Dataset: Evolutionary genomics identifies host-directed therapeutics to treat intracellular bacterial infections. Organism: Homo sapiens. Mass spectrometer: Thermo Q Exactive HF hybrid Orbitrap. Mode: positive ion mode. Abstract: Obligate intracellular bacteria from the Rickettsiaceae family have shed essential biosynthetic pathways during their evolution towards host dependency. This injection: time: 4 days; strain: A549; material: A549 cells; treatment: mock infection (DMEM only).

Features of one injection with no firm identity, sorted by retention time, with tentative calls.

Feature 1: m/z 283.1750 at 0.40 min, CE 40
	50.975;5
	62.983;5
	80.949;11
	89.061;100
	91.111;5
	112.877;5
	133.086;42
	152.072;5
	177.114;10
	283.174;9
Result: [M+H]+ of C12H26O7, probably Hexaethylene glycol, OCCOCCOCCOCCOCCOCCO. Confidence 0.81.
Fragment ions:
- 283.174 C12H27O7+ (precursor)
- 177.114 C8H17O4+ (piece *CCOCCOCCOCCO)
- 133.086 C6H13O3+ (piece *CCOCCOCCO)
- 89.061 C4H9O2+ (piece *CCOCCO)
Possible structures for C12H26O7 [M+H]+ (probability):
- 0.81 Hexaethylene glycol, OCCOCCOCCOCCOCCOCCO
- 0.19 none of these

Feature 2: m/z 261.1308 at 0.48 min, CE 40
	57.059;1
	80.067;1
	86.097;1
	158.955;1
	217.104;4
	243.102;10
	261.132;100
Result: Best ion formula, uncertain: C10H22NaO6+. This scan alone may not settle the call.

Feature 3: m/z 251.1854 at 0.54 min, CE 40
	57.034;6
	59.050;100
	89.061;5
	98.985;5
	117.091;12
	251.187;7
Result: [M+H]+ of C12H26O5; best candidate, uncertain: Tetrapropylene glycol, CC(O)COC(C)COC(C)COC(C)CO. Confidence 0.52.
Fragment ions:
- 251.187 C12H27O5+ (precursor)
- 117.091 C6H13O2+
- 89.061 C4H9O2+
- 59.050 C3H7O+
- 57.034 C3H5O+
Possible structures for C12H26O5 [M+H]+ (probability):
- 0.52 Tetrapropylene glycol, CC(O)COC(C)COC(C)COC(C)CO
- 0.07 CC(O)COCC(C)OC(C)COCC(C)O
- 0.06 1-[2-[2-(2-hydroxypropoxy)propoxy]propoxy]propan-2-ol, CC(O)COCC(C)OCC(C)OCC(C)O
- 0.04 3-[3-[3-(3-hydroxypropoxy)propoxy]propoxy]propan-1-ol, OCCCOCCCOCCCOCCCO
- 0.31 none of these

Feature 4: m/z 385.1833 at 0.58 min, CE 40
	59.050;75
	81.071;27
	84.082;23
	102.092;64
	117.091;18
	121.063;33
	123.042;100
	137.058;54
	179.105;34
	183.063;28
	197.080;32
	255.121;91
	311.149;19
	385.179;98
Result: Small ions: 117.091 C6H13O2+, 102.092 C5H12NO+, 81.071 C6H9+.

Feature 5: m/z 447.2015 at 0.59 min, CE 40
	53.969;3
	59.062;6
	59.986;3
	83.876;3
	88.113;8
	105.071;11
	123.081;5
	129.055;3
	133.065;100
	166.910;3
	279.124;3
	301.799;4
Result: C24H31O8+; most likely C24H30O8 as [M+H]+. No structure assigned. Likely class: Benzene and substituted derivatives. Confidence 0.79.
Fragment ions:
- 133.065 C9H9O+
- 123.081 C8H11O+
- 105.071 C8H9+

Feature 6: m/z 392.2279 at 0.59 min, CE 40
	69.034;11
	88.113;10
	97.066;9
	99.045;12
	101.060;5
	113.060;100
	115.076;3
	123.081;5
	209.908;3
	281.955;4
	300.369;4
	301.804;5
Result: Tentatively C=C(C)C(=O)OCCOCCOCCOCCOCCOC(=O)C(=C)C or a related isomer (C18H30O8, [M+NH4]+). Confidence 0.52. The spectrum may be mixed.
Fragment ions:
- 123.081 C8H11O+
- 113.060 C6H9O2+
- 101.060 C5H9O2+
- 99.045 C5H7O2+
- 97.066 C6H9O+
- 69.034 C4H5O+
Possible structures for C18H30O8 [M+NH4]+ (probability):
- 0.36 C=C(C)C(=O)OCCOCCOCCOCCOCCOC(=O)C(=C)C
- 0.64 none of these

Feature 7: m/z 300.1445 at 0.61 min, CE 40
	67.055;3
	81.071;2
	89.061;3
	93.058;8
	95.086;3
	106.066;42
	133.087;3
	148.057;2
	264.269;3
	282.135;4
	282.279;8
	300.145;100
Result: Best ion formula, uncertain: C14H22NO6+. This spectrum alone may not be enough to confirm it. Confidence 0.67.
Fragment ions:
- 300.145 C14H22NO6+ (precursor)
- 282.135 C14H20NO5+
- 133.087 C6H13O3+
- 106.066 C7H8N+
- 95.086 C7H11+
- 93.058 C6H7N+•
- 89.061 C4H9O2+
- 81.071 C6H9+
- 67.055 C5H7+

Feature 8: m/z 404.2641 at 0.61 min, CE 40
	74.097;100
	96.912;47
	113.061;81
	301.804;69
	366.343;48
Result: The ion is C20H38NO7+. This scan alone may not settle the call. Confidence 0.91.
Fragment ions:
- 113.061 C6H9O2+

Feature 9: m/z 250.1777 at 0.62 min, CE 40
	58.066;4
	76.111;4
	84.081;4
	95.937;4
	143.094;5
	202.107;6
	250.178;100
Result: The ion is C13H25NNaO2+. Another ion of the same compound would help confirm this.

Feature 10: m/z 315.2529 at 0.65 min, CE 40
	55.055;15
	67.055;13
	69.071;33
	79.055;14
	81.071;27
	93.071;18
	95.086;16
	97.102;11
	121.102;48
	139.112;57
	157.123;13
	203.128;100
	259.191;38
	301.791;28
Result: [M+H]+ of C18H34O4, probably Dibutyl sebacate, CCCCOC(=O)CCCCCCCCC(=O)OCCCC. Confidence 0.88.
Fragment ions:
- 203.128 C10H19O4+
- 157.123 C9H17O2+ (piece *CCCCC(=O)OCCCC)
- 139.112 C9H15O+
- 121.102 C9H13+
- 97.102 C7H13+
- 95.086 C7H11+
- 93.071 C7H9+
- 81.071 C6H9+
- 79.055 C6H7+
- 69.071 C5H9+
- 67.055 C5H7+
- 55.055 C4H7+
Possible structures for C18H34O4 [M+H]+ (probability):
- 0.88 Dibutyl sebacate, CCCCOC(=O)CCCCCCCCC(=O)OCCCC
- 0.12 none of these

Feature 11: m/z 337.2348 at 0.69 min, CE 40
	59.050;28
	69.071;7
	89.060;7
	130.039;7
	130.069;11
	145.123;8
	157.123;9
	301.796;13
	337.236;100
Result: [M+Na]+ of C18H34O4, probably Dibutyl sebacate, CCCCOC(=O)CCCCCCCCC(=O)OCCCC. Another ion of the same compound would help confirm this. Confidence 0.84.
Fragment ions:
- 337.236 C18H34NaO4+ (precursor)
- 157.123 C9H17O2+ (piece *CCCCC(=O)OCCCC)
- 145.123 C8H17O2+ (piece *CCCC(=O)OCCCC)
- 69.071 C5H9+
- 59.050 C3H7O+

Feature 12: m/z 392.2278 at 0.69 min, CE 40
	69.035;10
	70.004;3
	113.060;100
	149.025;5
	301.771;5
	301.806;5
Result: Tentatively C=C(C)C(=O)OCCOCCOCCOCCOCCOC(=O)C(=C)C or a related isomer (C18H30O8, [M+NH4]+). Confidence 0.52.
Fragment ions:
- 149.025 C8H5O3+
- 113.060 C6H9O2+
- 69.035 C4H5O+
Possible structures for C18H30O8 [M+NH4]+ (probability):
- 0.37 C=C(C)C(=O)OCCOCCOCCOCCOCCOC(=O)C(=C)C
- 0.63 none of these

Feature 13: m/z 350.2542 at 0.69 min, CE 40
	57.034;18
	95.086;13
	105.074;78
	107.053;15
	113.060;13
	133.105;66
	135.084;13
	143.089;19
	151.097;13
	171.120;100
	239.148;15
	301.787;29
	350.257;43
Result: Small ions: 113.060 C6H9O2+, 95.086 C7H11+.

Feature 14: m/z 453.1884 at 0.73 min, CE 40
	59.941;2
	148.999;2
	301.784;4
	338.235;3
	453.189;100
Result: The ion is C24H30NaO7+. Another ion of the same compound would help confirm this.

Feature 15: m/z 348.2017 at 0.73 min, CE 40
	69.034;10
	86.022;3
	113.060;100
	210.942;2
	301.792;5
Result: Tentatively Tetraethylene glycol dimethacrylate, C=C(C)C(=O)OCCOCCOCCOCCOC(=O)C(=C)C or a related isomer (C16H26O7, [M+NH4]+). Confidence 0.52.
Fragment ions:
- 113.060 C6H9O2+
- 69.034 C4H5O+
Possible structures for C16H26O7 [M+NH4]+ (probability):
- 0.33 Tetraethylene glycol dimethacrylate, C=C(C)C(=O)OCCOCCOCCOCCOC(=O)C(=C)C
- 0.67 none of these

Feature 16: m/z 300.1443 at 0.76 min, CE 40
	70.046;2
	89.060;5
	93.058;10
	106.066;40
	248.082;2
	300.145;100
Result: Formula candidates: C14H22NO6+ (80% of fragment height). Under C14H22NO6+: fragments: 106.066 C7H8N+, 89.060 C4H9O2+.

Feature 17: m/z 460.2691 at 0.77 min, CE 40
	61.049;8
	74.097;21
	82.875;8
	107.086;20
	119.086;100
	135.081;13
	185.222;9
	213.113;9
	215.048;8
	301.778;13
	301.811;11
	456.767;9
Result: Small ions: 135.081 C9H11O+, 119.086 C9H11+, 107.086 C8H11+, 74.097 C4H12N+. The spectrum may be mixed.

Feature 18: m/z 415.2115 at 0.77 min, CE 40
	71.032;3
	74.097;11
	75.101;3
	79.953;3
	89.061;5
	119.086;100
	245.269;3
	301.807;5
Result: Best ion formula, uncertain: C24H31O6+. Confidence 0.86.
Fragment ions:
- 119.086 C9H11+
Possible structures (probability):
- 0.43 Schizandrin, COc1cc2c(c(OC)c1OC)-c1c(cc(OC)c(OC)c1OC)CC(C)(O)C(C)C2 as [M+H-H2O]+
- 0.06 Dimethyldibenzylidene sorbitol, Cc1ccc(C2OC3COC(c4ccc(C)c(C)c4)OC3C(C(O)CO)O2)cc1C as [M+H]+
- 0.51 none of these

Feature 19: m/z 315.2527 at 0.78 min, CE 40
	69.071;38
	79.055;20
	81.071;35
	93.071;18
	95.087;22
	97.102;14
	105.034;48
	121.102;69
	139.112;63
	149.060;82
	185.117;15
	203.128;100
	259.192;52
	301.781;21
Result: [M+H]+ of C18H34O4, probably Dibutyl sebacate, CCCCOC(=O)CCCCCCCCC(=O)OCCCC. Confidence 0.84.
Fragment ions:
- 259.192 C14H27O4+ (piece *OC(=O)CCCCCCCCC(=O)OCCCC)
- 139.112 C9H15O+
- 121.102 C9H13+
- 105.034 C7H5O+
- 97.102 C7H13+
- 95.087 C7H11+
- 93.071 C7H9+
- 81.071 C6H9+
- 79.055 C6H7+
- 69.071 C5H9+
Possible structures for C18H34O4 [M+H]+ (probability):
- 0.84 Dibutyl sebacate, CCCCOC(=O)CCCCCCCCC(=O)OCCCC
- 0.04 1-O-butyl 10-O-(2-methylpropyl) decanedioate, CCCCOC(=O)CCCCCCCCC(=O)OCC(C)C
- 0.12 none of these

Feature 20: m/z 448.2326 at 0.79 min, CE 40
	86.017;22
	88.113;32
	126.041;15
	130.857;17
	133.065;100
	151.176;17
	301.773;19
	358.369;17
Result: The ion is C24H34NO7+. This scan alone may not settle the call. Confidence 0.94.
Fragment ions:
- 133.065 C9H9O+

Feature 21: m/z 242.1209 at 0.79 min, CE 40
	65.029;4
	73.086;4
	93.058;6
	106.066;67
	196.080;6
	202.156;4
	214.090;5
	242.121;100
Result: C12H20NO2S+; most likely C12H19NO2S as [M+H]+. No structure assigned. This scan alone may not settle the call. Confidence 0.76.
Fragment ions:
- 242.121 C12H20NO2S+ (precursor)
- 214.090 C10H16NO2S+
- 196.080 C10H14NOS+
- 106.066 C7H8N+

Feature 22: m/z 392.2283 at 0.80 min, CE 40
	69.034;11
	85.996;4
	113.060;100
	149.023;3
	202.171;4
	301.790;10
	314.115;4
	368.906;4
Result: Tentatively C=C(C)C(=O)OCCOCCOCCOCCOCCOC(=O)C(=C)C or a related isomer (C18H30O8, [M+NH4]+). Confidence 0.52.
Fragment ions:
- 113.060 C6H9O2+
- 69.034 C4H5O+
Possible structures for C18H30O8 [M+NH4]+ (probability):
- 0.37 C=C(C)C(=O)OCCOCCOCCOCCOCCOC(=O)C(=C)C
- 0.63 none of these

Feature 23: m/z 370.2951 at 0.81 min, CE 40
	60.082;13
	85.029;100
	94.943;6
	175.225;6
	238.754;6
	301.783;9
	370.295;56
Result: Formula candidates: C21H40NO4+ (42% of fragment height). Under C21H40NO4+: fragment formulas: 85.029 C4H5O2+, 60.082 C3H10N+.

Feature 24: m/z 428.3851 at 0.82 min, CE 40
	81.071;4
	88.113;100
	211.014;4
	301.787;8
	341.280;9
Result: Small ions: 88.113 C5H14N+. Formula candidates: C24H50N3O3+ (60% of fragment height).

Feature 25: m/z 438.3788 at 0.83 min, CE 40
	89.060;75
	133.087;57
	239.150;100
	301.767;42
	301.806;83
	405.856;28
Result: C23H52NO6+; most likely C23H48O6 as [M+NH4]+. No structure assigned. Confidence 0.71.
Fragment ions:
- 239.150 C10H23O6+
Possible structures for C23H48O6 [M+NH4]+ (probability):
- 0.41 2-[2-[2-[2-(2-tridecoxyethoxy)ethoxy]ethoxy]ethoxy]ethanol, CCCCCCCCCCCCCOCCOCCOCCOCCOCCO
- 0.59 none of these

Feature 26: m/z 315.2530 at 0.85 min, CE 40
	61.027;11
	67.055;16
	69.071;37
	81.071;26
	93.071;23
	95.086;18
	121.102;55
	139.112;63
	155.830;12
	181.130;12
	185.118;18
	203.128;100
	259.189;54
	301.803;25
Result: [M+H]+ of C18H34O4; best candidate, uncertain: Dibutyl sebacate, CCCCOC(=O)CCCCCCCCC(=O)OCCCC. Confidence 0.68.
Fragment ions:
- 203.128 C10H19O4+
- 185.118 C10H17O3+
- 139.112 C9H15O+
- 121.102 C9H13+
- 95.086 C7H11+
- 93.071 C7H9+
- 81.071 C6H9+
- 69.071 C5H9+
- 67.055 C5H7+
Possible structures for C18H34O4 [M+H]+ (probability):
- 0.68 Dibutyl sebacate, CCCCOC(=O)CCCCCCCCC(=O)OCCCC
- 0.04 1-O-butyl 10-O-(2-methylpropyl) decanedioate, CCCCOC(=O)CCCCCCCCC(=O)OCC(C)C
- 0.28 none of these

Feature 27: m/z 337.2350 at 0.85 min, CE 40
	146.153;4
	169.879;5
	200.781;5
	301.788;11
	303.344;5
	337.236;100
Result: Best ion formula, uncertain: C18H34NaO4+. Another ion of the same compound would help confirm this.

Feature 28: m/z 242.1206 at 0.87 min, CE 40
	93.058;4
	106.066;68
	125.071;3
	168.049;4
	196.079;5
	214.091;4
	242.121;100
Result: C12H20NO2S+; most likely C12H19NO2S as [M+H]+. No structure assigned. This scan alone may not settle the call. Confidence 0.76.
Fragment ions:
- 242.121 C12H20NO2S+ (precursor)
- 214.091 C10H16NO2S+
- 168.049 C8H10NOS+
- 106.066 C7H8N+

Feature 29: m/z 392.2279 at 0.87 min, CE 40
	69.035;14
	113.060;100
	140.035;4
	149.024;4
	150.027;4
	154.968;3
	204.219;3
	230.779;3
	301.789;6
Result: Tentatively C=C(C)C(=O)OCCOCCOCCOCCOCCOC(=O)C(=C)C or a related isomer (C18H30O8, [M+NH4]+). Confidence 0.52.
Fragment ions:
- 113.060 C6H9O2+
- 69.035 C4H5O+
Possible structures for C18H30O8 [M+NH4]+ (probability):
- 0.37 C=C(C)C(=O)OCCOCCOCCOCCOCCOC(=O)C(=C)C
- 0.63 none of these
